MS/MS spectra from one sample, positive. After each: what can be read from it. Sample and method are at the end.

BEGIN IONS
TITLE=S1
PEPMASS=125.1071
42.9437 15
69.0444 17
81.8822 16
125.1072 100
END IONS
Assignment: The ion is C7H13N2+. tR 6.4 min. Energy setting: 50.

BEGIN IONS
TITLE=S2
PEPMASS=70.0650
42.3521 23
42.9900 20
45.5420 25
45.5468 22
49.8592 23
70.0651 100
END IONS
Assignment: Tentative composition C4H8N+. May be an in-source fragment. Much of the strong signal is not assigned to this ion. tR 6.6 min. Energy setting: 50.

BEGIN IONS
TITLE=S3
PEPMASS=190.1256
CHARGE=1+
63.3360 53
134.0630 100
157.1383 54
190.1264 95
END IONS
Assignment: Tentative composition C9H20NOS+. This scan alone may not settle the call. tR 6.5 min. Energy setting: 50.

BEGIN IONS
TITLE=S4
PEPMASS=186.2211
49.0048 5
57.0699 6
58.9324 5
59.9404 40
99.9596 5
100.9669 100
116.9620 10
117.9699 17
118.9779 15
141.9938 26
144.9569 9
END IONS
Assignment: Tentative composition C12H28N+. This scan alone may not settle the call. Much of the strong signal is not assigned to this ion. The spectrum may be mixed. tR 6.7 min. Energy setting: 50.

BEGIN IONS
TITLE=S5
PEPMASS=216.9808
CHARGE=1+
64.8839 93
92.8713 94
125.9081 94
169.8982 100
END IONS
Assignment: Likely inorganic or metal-containing ion. Estimated probability 0.65. The spectrum may be mixed. tR 6.5 min. Energy setting: 50.

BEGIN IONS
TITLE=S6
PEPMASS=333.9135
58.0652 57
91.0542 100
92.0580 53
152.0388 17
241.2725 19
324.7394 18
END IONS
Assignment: Formula: undetermined. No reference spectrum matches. The spectrum may be mixed. tR 6.5 min. Energy setting: 50.

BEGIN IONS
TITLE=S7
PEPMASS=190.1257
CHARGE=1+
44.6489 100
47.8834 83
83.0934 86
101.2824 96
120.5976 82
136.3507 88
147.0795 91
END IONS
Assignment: Tentative composition C9H20NOS+. This scan alone may not settle the call. Much of the strong signal is not assigned to this ion. tR 6.8 min. Energy setting: 50.

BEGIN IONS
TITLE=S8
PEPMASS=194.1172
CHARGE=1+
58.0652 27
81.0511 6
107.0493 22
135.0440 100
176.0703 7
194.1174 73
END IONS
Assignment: Losses from the precursor: C3H9N to 135.0440. Formula: undetermined. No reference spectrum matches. tR 6.6 min. Energy setting: 50.

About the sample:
Mass spectrometer: Thermo Orbitrap Exploris 240
Run type: blank
Study: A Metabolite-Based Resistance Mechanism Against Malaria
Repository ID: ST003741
